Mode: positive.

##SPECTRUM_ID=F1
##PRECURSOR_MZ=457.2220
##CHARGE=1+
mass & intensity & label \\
457.2211 & 100 & precursor \\
439.2103 & 8 & C26H31O6+ \\
367.2259 & 8 & C24H31O3+ \\
345.1321 & 21 & C19H21O6+ \\
277.1060 & 7 & C15H17O5+ \\
259.0959 & 7 & C15H15O4+ \\
219.1008 & 11 & C13H15O3+ \\
218.0933 & 7 & C13H14O3+• \\
174.0673 & 17 & C11H10O2+• \\
95.0854 & 8 & C7H11+ \\
ID: Ion formula C26H33O7+; adduct and structure open. This scan alone may not settle the call. Estimated probability 0.92. Eluted at 297 s.

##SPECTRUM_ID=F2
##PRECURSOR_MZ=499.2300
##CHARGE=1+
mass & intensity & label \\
453.1895 & 9 & C26H29O7+ \\
276.0942 & 9 &  \\
275.0908 & 100 & C15H15O5+ \\
274.0829 & 14 & C15H14O5+• \\
193.1220 & 16 & C12H17O2+ \\
161.0957 & 25 & C11H13O+ \\
133.1009 & 37 & C10H13+ \\
119.0854 & 11 & C9H11+ \\
95.0853 & 11 & C7H11+ \\
91.0540 & 10 & C7H7+ \\
ID: Likely formula C28H34O8 ([M+H]+, ion C28H35O8+). Estimated probability 0.85. Eluted at 294 s.

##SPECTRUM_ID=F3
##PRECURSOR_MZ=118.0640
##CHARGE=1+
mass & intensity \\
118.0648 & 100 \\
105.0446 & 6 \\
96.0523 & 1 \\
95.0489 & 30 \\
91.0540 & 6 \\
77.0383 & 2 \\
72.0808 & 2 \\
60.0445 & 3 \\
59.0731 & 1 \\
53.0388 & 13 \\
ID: Neutral losses: HCN to 91.0540. Small ions: 91.0540 C7H7+, 77.0383 C6H5+, 53.0388 C4H5+. Eluted at 382 s.

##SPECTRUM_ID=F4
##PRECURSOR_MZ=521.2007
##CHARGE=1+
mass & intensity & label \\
479.2018 & 20 &  \\
163.1113 & 52 & C11H15O+ \\
157.0492 & 18 & C7H9O4+ \\
145.1010 & 21 & C11H13+ \\
121.1010 & 98 & C9H13+ \\
107.0489 & 23 & C7H7O+ \\
93.0697 & 34 & C7H9+ \\
71.0127 & 100 & C3H3O2+ \\
69.0698 & 47 & C5H9+ \\
69.0334 & 21 & C4H5O+ \\
ID: Ion formula probably C26H33O11+. Estimated probability 0.76. Eluted at 351 s.

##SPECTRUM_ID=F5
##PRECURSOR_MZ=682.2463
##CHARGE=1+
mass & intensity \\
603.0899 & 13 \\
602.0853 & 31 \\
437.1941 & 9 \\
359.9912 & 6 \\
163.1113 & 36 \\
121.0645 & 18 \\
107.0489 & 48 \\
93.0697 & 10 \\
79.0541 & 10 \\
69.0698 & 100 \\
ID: Small ions: 163.1113 C11H15O+, 121.0645 C8H9O+, 107.0489 C7H7O+, 93.0697 C7H9+, 79.0541 C6H7+, 69.0698 C5H9+. Eluted at 386 s.

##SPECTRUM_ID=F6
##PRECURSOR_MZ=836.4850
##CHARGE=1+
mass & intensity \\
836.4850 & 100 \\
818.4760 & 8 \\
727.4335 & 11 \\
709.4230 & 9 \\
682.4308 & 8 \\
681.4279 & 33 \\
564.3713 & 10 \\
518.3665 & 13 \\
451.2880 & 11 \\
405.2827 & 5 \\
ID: Neutral losses: H2O to 818.4760. Eluted at 315 s.

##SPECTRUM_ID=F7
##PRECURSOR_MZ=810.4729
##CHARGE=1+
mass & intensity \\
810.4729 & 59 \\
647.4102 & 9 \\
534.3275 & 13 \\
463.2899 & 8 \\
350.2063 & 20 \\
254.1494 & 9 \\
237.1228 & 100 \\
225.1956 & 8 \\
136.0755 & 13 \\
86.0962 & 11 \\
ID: Small ions: 136.0755 C8H10NO+, 86.0962 C5H12N+. Eluted at 334 s.

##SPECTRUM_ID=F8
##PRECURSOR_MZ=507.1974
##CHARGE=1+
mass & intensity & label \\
507.1979 & 100 & precursor \\
475.1718 & 5 & C26H28NaO7+ \\
463.1678 & 6 &  \\
462.1634 & 6 & C25H27NaO7+• \\
447.1388 & 20 &  \\
325.0672 & 6 & C16H14NaO6+ \\
296.0645 & 5 & C15H13NaO5+• \\
143.1063 & 15 & C8H15O2+ \\
125.0959 & 6 & C8H13O+ \\
81.0333 & 6 & C5H5O+ \\
ID: Likely formula C27H32O8 ([M+Na]+, ion C27H32NaO8+). Estimated probability 0.78. Eluted at 266 s.

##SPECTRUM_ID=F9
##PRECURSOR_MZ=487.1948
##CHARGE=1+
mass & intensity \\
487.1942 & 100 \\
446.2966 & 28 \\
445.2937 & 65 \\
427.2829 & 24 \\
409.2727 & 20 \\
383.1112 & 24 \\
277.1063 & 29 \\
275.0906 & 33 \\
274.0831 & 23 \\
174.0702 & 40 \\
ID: Ion formula C26H31O9+; adduct and structure open. This scan alone may not settle the call. Eluted at 276 s.

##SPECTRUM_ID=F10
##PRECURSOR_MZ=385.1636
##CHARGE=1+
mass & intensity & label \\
385.1629 & 100 & precursor \\
313.1789 & 16 & C20H25O3+ \\
297.1477 & 6 & C19H21O3+ \\
252.1591 & 8 &  \\
174.0671 & 12 & C11H10O2+• \\
173.0593 & 6 & C11H9O2+ \\
125.0959 & 7 & C8H13O+ \\
109.1010 & 6 & C8H13+ \\
109.0646 & 36 & C7H9O+ \\
81.0697 & 29 & C6H9+ \\
ID: Likely formula C22H24O6 ([M+H]+, ion C22H25O6+). Estimated probability 0.81. Eluted at 280 s.

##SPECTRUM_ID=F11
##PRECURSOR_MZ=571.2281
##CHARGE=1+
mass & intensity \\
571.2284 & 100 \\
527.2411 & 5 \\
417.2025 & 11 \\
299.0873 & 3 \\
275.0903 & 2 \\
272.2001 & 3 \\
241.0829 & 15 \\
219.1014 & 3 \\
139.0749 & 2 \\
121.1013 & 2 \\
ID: Small ions: 121.1013 C9H13+. Eluted at 343 s.

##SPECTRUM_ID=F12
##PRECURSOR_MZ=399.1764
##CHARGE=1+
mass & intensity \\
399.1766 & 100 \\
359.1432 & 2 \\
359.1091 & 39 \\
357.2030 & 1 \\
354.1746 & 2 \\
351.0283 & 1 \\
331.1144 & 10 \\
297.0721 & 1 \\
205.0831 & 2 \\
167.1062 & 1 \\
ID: Ion formula probably C21H28NaO6+. Eluted at 212 s.

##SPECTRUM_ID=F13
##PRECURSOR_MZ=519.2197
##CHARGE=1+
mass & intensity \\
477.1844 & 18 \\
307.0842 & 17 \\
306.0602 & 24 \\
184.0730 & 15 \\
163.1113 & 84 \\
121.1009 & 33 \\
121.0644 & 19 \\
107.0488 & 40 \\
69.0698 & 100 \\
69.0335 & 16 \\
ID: Small ions: 163.1113 C11H15O+, 121.1009 C9H13+, 121.0644 C8H9O+, 107.0488 C7H7O+, 69.0698 C5H9+, 69.0335 C4H5O+. Eluted at 356 s.

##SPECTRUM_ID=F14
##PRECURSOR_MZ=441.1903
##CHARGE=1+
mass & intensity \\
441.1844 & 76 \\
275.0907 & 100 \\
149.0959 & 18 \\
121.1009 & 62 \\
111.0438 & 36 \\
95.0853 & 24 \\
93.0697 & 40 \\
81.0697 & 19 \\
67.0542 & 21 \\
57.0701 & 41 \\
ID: Tentative formulas, best first: C25H29O7+ (score 0.82, explains 96%). Top candidate: [M+H]+ of C25H28O7. Assuming C25H29O7+: fragment formulas: 275.0907 C15H15O5+, 149.0959 C10H13O+, 121.1009 C9H13+, 111.0438 C6H7O2+, 95.0853 C7H11+, 93.0697 C7H9+, 81.0697 C6H9+, 67.0542 C5H7+, 57.0701 C4H9+. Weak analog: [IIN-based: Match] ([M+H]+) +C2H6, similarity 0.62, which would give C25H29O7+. Eluted at 300 s.

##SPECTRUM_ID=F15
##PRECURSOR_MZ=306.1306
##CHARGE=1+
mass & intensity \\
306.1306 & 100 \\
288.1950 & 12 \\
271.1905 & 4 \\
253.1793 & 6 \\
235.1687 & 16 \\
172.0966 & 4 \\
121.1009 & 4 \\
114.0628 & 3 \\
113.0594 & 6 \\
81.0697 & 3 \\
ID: Ion formula C14H21NNaO5+; adduct and structure open. Another ion of the same compound would help confirm this. Eluted at 227 s.

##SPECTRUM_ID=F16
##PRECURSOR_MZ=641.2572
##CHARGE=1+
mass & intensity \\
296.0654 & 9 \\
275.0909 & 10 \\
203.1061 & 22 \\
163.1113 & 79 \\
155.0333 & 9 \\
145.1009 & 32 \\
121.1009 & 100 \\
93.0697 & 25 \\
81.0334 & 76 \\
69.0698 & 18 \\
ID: Tentative formulas, best first: C34H41O12+ (score 0.80, explains 96%). Top candidate: [M+H]+ of C34H40O12. Assuming C34H41O12+: assigned ions: 275.0909 C15H15O5+, 203.1061 C13H15O2+, 163.1113 C11H15O+, 155.0333 C7H7O4+, 145.1009 C11H13+, 121.1009 C9H13+, 93.0697 C7H9+, 81.0334 C5H5O+, 69.0698 C5H9+. Eluted at 394 s.

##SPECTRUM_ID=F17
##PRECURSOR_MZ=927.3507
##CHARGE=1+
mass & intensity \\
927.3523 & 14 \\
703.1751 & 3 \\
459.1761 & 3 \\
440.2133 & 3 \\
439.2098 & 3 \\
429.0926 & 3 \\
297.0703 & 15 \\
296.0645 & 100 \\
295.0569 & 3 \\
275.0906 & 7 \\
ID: Ion formula probably C44H55N4O18+. Eluted at 414 s.

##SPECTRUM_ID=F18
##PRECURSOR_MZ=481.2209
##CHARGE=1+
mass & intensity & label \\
481.2194 & 100 & precursor \\
437.1902 & 8 &  \\
393.2057 & 6 & C25H29O4+ \\
314.1142 & 5 & C18H18O5+• \\
274.1193 & 6 & C16H18O4+• \\
216.0775 & 50 & C13H12O3+• \\
215.0697 & 7 & C13H11O3+ \\
163.1113 & 6 & C11H15O+ \\
107.0489 & 8 & C7H7O+ \\
69.0698 & 17 & C5H9+ \\
ID: Ion formula C28H33O7+; adduct and structure open. This scan alone may not settle the call. Estimated probability 0.91. Eluted at 394 s.

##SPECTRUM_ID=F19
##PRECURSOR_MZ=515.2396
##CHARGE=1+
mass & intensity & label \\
515.2389 & 36 & precursor \\
353.1318 & 15 &  \\
352.1269 & 100 & C19H21NaO5+• \\
337.1035 & 37 & C18H18NaO5+ \\
324.0955 & 24 & C17H17NaO5+• \\
323.0879 & 19 & C17H16NaO5+ \\
310.0802 & 44 & C16H15NaO5+• \\
296.0649 & 7 &  \\
121.1009 & 4 &  \\
69.0698 & 4 &  \\
ID: Ion formula probably C30H36NaO6+. This scan alone may not settle the call. Estimated probability 0.89. Eluted at 407 s.

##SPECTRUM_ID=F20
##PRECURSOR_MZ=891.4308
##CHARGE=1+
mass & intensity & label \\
454.2300 & 16 &  \\
453.2261 & 100 & C27H33O6+ \\
452.2132 & 18 & C34H28O+• \\
451.2100 & 18 & C27H31O6+ \\
439.2101 & 80 & C26H31O6+ \\
275.0906 & 73 & C15H15O5+ \\
274.0828 & 17 & C15H14O5+• \\
163.1113 & 17 & C11H15O+ \\
107.0489 & 15 & C7H7O+ \\
69.0698 & 28 & C5H9+ \\
ID: Ion formula probably C44H68NaO17+. Another ion of the same compound would help confirm this. Estimated probability 0.56. Eluted at 373 s.

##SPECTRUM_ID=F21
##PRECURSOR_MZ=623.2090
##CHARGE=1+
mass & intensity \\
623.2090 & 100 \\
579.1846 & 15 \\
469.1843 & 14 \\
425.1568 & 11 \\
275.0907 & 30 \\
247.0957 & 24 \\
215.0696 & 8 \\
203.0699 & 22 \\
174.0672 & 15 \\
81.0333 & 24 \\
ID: Small ions: 81.0333 C5H5O+. Eluted at 323 s.

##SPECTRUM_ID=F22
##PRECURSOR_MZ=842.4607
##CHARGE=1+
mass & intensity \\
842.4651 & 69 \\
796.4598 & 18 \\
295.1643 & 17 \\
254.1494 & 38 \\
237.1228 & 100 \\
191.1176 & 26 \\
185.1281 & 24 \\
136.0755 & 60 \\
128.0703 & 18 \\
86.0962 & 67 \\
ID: Small ions: 136.0755 C8H10NO+, 128.0703 C6H10NO2+, 86.0962 C5H12N+. Eluted at 327 s.

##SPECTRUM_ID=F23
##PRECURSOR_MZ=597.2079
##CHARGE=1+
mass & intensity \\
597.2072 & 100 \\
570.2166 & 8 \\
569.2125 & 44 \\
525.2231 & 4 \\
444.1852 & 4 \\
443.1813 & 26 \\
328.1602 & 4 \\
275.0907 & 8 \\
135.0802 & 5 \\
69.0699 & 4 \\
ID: Neutral losses: CO to 569.2125. Small ions: 135.0802 C9H11O+, 69.0699 C5H9+. Eluted at 404 s.

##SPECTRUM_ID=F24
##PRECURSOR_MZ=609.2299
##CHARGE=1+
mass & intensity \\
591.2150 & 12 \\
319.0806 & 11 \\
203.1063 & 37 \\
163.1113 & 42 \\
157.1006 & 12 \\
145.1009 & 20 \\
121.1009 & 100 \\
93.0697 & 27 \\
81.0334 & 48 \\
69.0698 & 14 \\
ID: Small ions: 163.1113 C11H15O+, 157.1006 C12H13+, 145.1009 C11H13+, 121.1009 C9H13+, 93.0697 C7H9+, 81.0334 C5H5O+, 69.0698 C5H9+. Tentative formulas, best first: C33H37O11+ (score 0.18, explains 85%); C31H38NaO11+ (score 0.09, explains 85%). Eluted at 388 s.

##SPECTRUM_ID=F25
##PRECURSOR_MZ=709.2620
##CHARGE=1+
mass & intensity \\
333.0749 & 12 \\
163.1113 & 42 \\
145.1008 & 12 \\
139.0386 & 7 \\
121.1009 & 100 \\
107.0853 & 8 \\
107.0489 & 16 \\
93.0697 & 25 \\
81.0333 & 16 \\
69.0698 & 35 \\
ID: Tentative formulas, best first: C41H41O11+ (score 0.82, explains 94%). Top candidate: [M+H]+ of C41H40O11. Assuming C41H41O11+: fragments: 333.0749 C20H13O5+, 163.1113 C11H15O+, 145.1008 C11H13+, 139.0386 C7H7O3+, 121.1009 C9H13+, 107.0853 C8H11+, 107.0489 C7H7O+, 93.0697 C7H9+, 81.0333 C5H5O+, 69.0698 C5H9+. Eluted at 402 s.

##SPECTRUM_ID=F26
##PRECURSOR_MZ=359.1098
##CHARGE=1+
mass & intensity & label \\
359.1096 & 100 & precursor \\
332.1179 & 3 &  \\
331.1143 & 26 & C16H20NaO6+ \\
315.0852 & 4 &  \\
287.1273 & 6 &  \\
275.0910 & 3 & C15H15O5+ \\
271.0952 & 3 & C16H15O4+ \\
243.1009 & 4 & C15H15O3+ \\
205.0833 & 6 & C10H14NaO3+ \\
174.0672 & 13 & C11H10O2+• \\
ID: Likely formula C17H20O7 ([M+Na]+, ion C17H20NaO7+). Estimated probability 0.72. Eluted at 212 s.

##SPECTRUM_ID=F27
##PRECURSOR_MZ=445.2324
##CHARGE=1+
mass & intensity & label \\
445.2316 & 73 & precursor \\
427.2815 & 28 &  \\
285.1844 & 13 & C19H25O2+ \\
262.1432 & 100 & C15H20NO3+ \\
177.1270 & 42 & C12H17O+ \\
165.0907 & 16 & C10H13O2+ \\
163.0749 & 19 & C10H11O2+ \\
140.1067 & 38 & C8H14NO+ \\
123.0438 & 19 & C7H7O2+ \\
121.0645 & 14 & C8H9O+ \\
ID: Ion formula probably C24H33N2O6+. Estimated probability 0.60. Eluted at 258 s.

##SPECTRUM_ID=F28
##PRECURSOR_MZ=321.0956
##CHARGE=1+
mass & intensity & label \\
321.0969 & 40 & precursor \\
303.0854 & 53 & C16H15O6+ \\
289.0704 & 26 & C15H13O6+ \\
243.0647 & 27 & C14H11O4+ \\
215.0699 & 23 & C13H11O3+ \\
209.0440 & 58 & C10H9O5+ \\
163.1113 & 59 &  \\
107.0489 & 46 & C7H7O+ \\
69.0698 & 100 & C5H9+ \\
62.0601 & 31 &  \\
ID: Likely formula C16H16O7 ([M+H]+, ion C16H17O7+). Estimated probability 0.81. Eluted at 367 s.

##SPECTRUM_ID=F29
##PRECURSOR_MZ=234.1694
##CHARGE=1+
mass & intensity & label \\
217.0853 & 11 &  \\
199.1323 & 14 & C11H19O3+ \\
179.0697 & 4 &  \\
175.0748 & 5 &  \\
161.0956 & 5 &  \\
155.1062 & 6 & C9H15O2+ \\
139.1115 & 10 & C9H15O+ \\
121.1009 & 14 & C9H13+ \\
96.0886 & 4 &  \\
95.0853 & 100 & C7H11+ \\
ID: Ion formula probably C11H24NO4+. Estimated probability 0.86. Eluted at 213 s.

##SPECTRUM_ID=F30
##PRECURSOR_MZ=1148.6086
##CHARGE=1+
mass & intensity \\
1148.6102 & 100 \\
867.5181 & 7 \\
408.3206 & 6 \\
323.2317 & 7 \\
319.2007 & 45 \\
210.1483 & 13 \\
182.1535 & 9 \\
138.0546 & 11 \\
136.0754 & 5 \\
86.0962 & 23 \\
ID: Small ions: 138.0546 C7H8NO2+, 136.0754 C8H10NO+, 86.0962 C5H12N+. Eluted at 330 s.

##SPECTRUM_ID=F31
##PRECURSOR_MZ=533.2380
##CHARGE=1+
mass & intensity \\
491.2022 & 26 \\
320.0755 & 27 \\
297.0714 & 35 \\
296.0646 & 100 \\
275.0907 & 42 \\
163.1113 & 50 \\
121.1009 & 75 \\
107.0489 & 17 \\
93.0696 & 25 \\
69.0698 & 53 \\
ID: Small ions: 163.1113 C11H15O+, 121.1009 C9H13+, 107.0489 C7H7O+, 93.0696 C7H9+, 69.0698 C5H9+. Eluted at 370 s.

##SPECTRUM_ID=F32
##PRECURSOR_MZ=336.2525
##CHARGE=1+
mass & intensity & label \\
336.2523 & 100 & precursor \\
318.2417 & 12 & C20H32NO2+ \\
296.0647 & 92 &  \\
294.2419 & 77 & C18H32NO2+ \\
277.2151 & 26 & C18H29O2+ \\
276.2314 & 16 & C18H30NO+ \\
259.2050 & 12 & C18H27O+ \\
177.1268 & 14 & C12H17O+ \\
154.1223 & 10 & C9H16NO+ \\
100.1118 & 13 & C6H14N+ \\
ID: Ion formula C20H34NO3+; adduct and structure open. Estimated probability 0.99. Eluted at 398 s.

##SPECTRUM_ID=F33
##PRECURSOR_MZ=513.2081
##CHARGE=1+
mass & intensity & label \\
513.2085 & 100 & precursor \\
495.1982 & 13 & C26H32NaO8+ \\
469.1820 & 9 & C24H30NaO8+ \\
453.1862 & 8 & C24H30NaO7+ \\
409.1609 & 5 & C22H26NaO6+ \\
376.2262 & 6 &  \\
335.0724 & 4 & C14H16NaO8+ \\
177.0155 & 4 & C7H6NaO4+ \\
121.1009 & 9 & C9H13+ \\
69.0698 & 5 & C5H9+ \\
ID: Ion formula probably C26H34NaO9+. Estimated probability 0.82. Eluted at 350 s.

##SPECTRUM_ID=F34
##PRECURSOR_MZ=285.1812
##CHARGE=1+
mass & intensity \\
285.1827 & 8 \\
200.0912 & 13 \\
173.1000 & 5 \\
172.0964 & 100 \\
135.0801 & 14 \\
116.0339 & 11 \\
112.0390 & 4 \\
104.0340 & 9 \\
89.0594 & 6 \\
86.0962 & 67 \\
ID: Small ions: 172.0964 C8H14NO3+, 135.0801 C9H11O+, 116.0339 C4H6NO3+, 104.0340 C3H6NO3+, 89.0594 C4H9O2+, 86.0962 C5H12N+. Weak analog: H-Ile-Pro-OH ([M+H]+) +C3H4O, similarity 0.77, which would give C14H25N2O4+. Eluted at 263 s.

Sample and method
Organism listed for the study: Alternaria
Mass spectrometer: Q Exactive
Preparation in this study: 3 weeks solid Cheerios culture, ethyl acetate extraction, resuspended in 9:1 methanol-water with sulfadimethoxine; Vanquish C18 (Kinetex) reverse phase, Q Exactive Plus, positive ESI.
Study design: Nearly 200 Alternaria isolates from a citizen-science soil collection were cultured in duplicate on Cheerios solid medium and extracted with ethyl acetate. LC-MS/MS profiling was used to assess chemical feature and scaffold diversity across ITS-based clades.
Sample metadata: extract: ethyl acetate; method: C18 reverse phase, positive ESI, Q Exactive
Study: Chemical and Genetic Fungal Diversity
Tags: LCMS, ALTERNARIA
